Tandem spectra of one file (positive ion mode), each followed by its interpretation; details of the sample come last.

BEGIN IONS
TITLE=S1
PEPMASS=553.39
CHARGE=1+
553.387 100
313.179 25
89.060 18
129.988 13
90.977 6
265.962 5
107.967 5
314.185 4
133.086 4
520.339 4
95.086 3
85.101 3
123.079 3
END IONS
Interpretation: Fragments with one fitting formula: 95.086 C7H11+, 89.060 C4H9O2+, 85.101 C6H13+. Eluted at 12.3 min.

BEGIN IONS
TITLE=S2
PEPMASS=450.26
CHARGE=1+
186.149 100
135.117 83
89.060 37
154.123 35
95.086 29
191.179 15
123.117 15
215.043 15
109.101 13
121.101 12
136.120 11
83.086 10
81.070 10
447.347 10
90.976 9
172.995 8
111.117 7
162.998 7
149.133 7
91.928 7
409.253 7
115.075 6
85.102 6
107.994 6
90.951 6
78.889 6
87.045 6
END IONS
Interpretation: Fragments with one fitting formula: 149.133 C11H17+, 135.117 C10H15+, 123.117 C9H15+, 121.101 C9H13+, 111.117 C8H15+, 109.101 C8H13+, 95.086 C7H11+, 89.060 C4H9O2+, 87.045 C4H7O2+, 85.102 C6H13+, 83.086 C6H11+, 81.070 C6H9+. Eluted at 12.1 min.

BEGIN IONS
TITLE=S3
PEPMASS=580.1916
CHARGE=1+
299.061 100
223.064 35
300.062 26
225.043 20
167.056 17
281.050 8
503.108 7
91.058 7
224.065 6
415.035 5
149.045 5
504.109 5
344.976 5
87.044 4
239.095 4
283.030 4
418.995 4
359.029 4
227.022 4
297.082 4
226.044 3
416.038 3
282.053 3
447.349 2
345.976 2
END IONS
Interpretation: Reads as siloxane background ion. Eluted at 12.1 min.

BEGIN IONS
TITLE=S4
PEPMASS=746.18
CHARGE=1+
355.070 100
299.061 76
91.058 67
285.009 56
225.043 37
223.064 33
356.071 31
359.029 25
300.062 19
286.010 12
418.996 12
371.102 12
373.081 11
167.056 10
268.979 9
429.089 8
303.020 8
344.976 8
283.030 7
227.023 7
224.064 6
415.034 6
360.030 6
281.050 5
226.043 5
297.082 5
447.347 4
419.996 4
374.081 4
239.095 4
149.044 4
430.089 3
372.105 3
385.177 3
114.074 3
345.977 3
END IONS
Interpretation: Reads as siloxane background ion. Eluted at 12.0 min.

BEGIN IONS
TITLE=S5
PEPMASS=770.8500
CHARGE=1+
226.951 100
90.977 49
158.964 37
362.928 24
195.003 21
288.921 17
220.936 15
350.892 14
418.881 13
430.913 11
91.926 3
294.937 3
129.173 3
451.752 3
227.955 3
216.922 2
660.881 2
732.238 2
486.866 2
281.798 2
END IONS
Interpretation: Reads as salt cluster ion (C11H11O22Na12+). Eluted at 13.1 min.

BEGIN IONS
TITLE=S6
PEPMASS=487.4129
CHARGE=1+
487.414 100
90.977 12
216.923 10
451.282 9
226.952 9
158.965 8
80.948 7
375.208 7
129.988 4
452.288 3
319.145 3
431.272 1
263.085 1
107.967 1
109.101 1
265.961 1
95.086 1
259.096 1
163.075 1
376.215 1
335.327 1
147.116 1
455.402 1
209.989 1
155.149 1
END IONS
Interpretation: Fragments with one fitting formula: 147.116 C11H15+, 109.101 C8H13+, 95.086 C7H11+. Eluted at 12.1 min.

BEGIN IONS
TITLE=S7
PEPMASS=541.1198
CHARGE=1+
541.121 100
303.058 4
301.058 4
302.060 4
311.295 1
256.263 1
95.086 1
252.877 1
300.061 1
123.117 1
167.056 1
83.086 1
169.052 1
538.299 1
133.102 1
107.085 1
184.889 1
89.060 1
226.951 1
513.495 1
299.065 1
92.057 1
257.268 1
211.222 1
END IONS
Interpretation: Fragments with one fitting formula: 133.102 C10H13+, 123.117 C9H15+, 107.085 C8H11+, 95.086 C7H11+, 89.060 C4H9O2+, 83.086 C6H11+. Eluted at 12.0 min.

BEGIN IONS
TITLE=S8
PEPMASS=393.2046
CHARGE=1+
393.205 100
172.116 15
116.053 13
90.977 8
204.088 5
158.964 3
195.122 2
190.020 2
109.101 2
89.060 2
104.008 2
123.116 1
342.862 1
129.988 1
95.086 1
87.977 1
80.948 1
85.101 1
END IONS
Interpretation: Fragments with one fitting formula: 123.116 C9H15+, 109.101 C8H13+, 95.086 C7H11+, 89.060 C4H9O2+, 85.101 C6H13+. Eluted at 12.1 min.

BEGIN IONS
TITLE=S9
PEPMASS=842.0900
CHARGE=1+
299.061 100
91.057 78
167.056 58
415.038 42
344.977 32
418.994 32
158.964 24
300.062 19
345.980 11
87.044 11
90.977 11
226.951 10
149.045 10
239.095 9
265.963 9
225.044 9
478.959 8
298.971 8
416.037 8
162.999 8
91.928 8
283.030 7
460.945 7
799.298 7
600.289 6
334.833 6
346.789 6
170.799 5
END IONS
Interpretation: Reads as siloxane background ion. Eluted at 12.1 min.

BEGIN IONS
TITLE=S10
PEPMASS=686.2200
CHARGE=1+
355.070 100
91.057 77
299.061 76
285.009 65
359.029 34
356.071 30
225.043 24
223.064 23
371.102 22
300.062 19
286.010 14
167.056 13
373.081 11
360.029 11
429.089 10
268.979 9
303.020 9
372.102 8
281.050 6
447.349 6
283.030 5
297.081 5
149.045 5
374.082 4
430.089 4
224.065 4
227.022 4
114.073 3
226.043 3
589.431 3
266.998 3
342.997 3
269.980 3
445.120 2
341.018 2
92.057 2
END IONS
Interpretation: Reads as siloxane background ion. Eluted at 12.0 min.

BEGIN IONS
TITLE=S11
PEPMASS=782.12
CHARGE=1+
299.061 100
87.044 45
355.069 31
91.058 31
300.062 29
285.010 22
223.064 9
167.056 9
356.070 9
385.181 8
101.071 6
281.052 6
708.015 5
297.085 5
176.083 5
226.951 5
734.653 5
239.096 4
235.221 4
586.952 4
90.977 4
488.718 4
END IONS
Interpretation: Fragments with one fitting formula: 101.071 C4H9N2O+, 87.044 C4H7O2+. Eluted at 12.0 min.

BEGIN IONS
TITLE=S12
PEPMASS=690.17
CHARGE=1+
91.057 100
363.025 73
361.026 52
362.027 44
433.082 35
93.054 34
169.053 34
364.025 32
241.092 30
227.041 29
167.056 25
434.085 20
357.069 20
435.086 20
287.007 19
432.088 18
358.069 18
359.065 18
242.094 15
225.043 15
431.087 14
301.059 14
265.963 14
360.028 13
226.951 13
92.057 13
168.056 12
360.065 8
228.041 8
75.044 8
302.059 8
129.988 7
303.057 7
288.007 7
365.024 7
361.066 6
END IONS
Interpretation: Fragments with one fitting formula: 93.054 C3H9O3+, 75.044 C3H7O2+. Eluted at 12.9 min.

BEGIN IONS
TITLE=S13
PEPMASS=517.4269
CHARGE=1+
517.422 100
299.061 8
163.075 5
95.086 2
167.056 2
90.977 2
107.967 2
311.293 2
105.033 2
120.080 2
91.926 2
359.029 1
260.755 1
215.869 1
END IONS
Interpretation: Fragments with one fitting formula: 120.080 C8H10N+, 95.086 C7H11+. Eluted at 12.0 min.

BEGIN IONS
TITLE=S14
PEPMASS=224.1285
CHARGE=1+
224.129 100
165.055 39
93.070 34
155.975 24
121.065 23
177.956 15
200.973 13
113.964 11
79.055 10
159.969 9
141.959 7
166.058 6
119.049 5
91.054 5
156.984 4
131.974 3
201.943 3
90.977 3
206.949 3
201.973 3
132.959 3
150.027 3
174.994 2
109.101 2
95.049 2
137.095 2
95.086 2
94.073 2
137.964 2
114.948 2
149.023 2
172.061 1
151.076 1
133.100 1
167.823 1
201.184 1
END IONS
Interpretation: Fragments with one fitting formula: 109.101 C8H13+, 93.070 C7H9+, 91.054 C7H7+, 79.055 C6H7+. Eluted at 14.1 min.

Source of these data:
Source given for the study: environmental samples
Mass spectrometer: Q Exactive
Preparation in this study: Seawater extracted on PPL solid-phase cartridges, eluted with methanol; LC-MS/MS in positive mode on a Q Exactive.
Material: seawater dissolved organic matter
Extract: PPL solid-phase extraction
Method: positive mode
Project: Marine DOM Hawaii K-Bay Survey
